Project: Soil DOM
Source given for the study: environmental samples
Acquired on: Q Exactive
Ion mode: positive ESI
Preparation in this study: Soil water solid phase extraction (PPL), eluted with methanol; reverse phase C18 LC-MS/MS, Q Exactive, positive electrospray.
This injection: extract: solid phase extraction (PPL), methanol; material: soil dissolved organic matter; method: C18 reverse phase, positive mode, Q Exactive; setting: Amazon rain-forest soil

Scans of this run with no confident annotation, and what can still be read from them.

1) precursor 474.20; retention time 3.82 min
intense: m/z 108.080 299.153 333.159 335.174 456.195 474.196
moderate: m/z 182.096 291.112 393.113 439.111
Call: By mass alone: 108.080 C7H10N+. No formula scored well. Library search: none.

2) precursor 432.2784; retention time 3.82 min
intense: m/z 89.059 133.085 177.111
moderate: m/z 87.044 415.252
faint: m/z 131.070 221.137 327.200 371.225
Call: By mass alone: 133.085 C6H13O3+, 89.059 C4H9O2+, 87.044 C4H7O2+. Possible markers: 133.085 (polyethylene glycol unit), 89.059 (polyethylene glycol unit). No formula scored well. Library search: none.

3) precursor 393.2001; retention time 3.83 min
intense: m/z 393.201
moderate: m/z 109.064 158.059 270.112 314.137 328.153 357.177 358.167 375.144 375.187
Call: By mass alone: 158.059 C10H8NO+, 109.064 C7H9O+. No formula scored well. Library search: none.

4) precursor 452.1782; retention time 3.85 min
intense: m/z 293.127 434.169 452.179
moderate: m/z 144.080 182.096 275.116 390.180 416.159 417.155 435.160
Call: By mass alone: 144.080 C10H10N+. No formula scored well. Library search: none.

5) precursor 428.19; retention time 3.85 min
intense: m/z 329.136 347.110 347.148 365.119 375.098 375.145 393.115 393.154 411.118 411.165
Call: No formula scored well. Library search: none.

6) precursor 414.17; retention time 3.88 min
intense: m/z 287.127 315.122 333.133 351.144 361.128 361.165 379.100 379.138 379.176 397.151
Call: Reads as metal adduct ion.

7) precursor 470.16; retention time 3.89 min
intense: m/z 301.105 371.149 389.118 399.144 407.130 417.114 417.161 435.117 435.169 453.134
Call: No formula scored well. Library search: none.

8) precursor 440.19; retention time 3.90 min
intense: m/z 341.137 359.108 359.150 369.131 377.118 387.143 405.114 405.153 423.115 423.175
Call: No formula scored well. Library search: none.

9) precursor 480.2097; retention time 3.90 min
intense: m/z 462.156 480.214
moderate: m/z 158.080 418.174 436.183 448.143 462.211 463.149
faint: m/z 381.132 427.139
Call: By mass alone: 158.080 C7H12NO3+. No formula scored well. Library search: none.

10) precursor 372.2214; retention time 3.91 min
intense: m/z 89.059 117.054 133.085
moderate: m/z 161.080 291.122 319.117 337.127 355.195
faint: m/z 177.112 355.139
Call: By mass alone: 161.080 C7H13O4+, 133.085 C6H13O3+, 117.054 C5H9O3+, 89.059 C4H9O2+. Possible markers: 133.085 (polyethylene glycol unit), 89.059 (polyethylene glycol unit). No formula scored well. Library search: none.

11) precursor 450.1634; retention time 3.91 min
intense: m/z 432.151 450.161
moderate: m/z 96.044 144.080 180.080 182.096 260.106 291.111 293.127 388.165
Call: By mass alone: 144.080 C10H10N+, 96.044 C5H6NO+. No formula scored well. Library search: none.

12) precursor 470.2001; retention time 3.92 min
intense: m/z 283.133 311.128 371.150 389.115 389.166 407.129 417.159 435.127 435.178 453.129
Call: No formula scored well. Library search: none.

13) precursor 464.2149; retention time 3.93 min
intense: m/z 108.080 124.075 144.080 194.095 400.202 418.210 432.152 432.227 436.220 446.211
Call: By mass alone: 144.080 C10H10N+, 124.075 C7H10NO+, 108.080 C7H10N+. No formula scored well. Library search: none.

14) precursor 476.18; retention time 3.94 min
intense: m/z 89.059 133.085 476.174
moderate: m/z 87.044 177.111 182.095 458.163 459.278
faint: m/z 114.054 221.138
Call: By mass alone: 133.085 C6H13O3+, 89.059 C4H9O2+, 87.044 C4H7O2+. Possible markers: 133.085 (polyethylene glycol unit), 89.059 (polyethylene glycol unit). No formula scored well. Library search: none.

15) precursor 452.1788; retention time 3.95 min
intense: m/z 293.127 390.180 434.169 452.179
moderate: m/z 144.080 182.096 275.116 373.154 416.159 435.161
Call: By mass alone: 144.080 C10H10N+. No formula scored well. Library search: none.

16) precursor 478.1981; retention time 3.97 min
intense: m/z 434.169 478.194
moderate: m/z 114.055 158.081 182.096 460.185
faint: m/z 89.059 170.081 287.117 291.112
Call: By mass alone: 170.081 C8H12NO3+, 158.081 C7H12NO3+, 114.055 C5H8NO2+, 89.059 C4H9O2+. Possible markers: 89.059 (polyethylene glycol unit). No formula scored well. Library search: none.

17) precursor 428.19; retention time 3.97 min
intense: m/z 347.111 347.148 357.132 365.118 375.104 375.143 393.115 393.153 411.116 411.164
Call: No formula scored well. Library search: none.

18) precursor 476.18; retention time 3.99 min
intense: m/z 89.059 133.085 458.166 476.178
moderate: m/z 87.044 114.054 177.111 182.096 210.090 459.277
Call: By mass alone: 133.085 C6H13O3+, 114.054 C5H8NO2+, 89.059 C4H9O2+, 87.044 C4H7O2+. Possible markers: 133.085 (polyethylene glycol unit), 89.059 (polyethylene glycol unit). No formula scored well. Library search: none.

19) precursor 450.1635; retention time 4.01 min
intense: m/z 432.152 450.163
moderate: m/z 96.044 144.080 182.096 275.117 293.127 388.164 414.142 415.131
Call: By mass alone: 144.080 C10H10N+, 96.044 C5H6NO+. No formula scored well. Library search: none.

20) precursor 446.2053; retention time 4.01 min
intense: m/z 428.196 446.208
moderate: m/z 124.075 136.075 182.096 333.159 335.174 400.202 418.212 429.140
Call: By mass alone: 136.075 C8H10NO+, 124.075 C7H10NO+. Possible markers: 136.075 (tyrosine immonium). No formula scored well. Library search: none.

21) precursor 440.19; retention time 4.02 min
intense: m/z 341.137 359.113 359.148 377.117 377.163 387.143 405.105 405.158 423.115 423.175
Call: No formula scored well. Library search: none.

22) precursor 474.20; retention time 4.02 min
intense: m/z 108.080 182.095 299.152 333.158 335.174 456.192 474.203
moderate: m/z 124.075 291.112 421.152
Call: By mass alone: 124.075 C7H10NO+, 108.080 C7H10N+. No formula scored well. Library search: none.

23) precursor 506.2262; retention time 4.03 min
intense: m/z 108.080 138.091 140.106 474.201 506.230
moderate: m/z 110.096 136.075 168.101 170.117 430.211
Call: By mass alone: 170.117 C9H16NO2+, 140.106 C8H14NO+, 138.091 C8H12NO+, 136.075 C8H10NO+, 110.096 C7H12N+, 108.080 C7H10N+. No formula scored well. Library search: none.

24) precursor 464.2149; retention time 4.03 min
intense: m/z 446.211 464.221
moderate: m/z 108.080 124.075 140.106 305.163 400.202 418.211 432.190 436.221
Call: By mass alone: 140.106 C8H14NO+, 124.075 C7H10NO+, 108.080 C7H10N+. No formula scored well. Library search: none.

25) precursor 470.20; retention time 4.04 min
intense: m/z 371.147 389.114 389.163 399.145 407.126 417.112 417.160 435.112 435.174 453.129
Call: No formula scored well. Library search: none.

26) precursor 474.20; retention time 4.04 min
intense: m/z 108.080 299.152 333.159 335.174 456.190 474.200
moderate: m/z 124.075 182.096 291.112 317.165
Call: By mass alone: 124.075 C7H10NO+, 108.080 C7H10N+. No formula scored well. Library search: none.

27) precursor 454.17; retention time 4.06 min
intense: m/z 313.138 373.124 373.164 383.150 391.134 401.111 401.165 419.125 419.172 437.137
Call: No formula scored well. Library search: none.

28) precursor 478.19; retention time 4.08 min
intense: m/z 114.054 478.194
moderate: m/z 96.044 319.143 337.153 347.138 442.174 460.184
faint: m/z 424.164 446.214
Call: By mass alone: 114.054 C5H8NO2+, 96.044 C5H6NO+. No formula scored well. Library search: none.

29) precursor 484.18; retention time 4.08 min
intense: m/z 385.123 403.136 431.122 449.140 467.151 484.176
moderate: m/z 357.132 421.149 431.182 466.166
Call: No formula scored well. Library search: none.

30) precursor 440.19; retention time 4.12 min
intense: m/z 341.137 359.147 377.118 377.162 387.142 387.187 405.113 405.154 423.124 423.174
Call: No formula scored well. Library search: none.
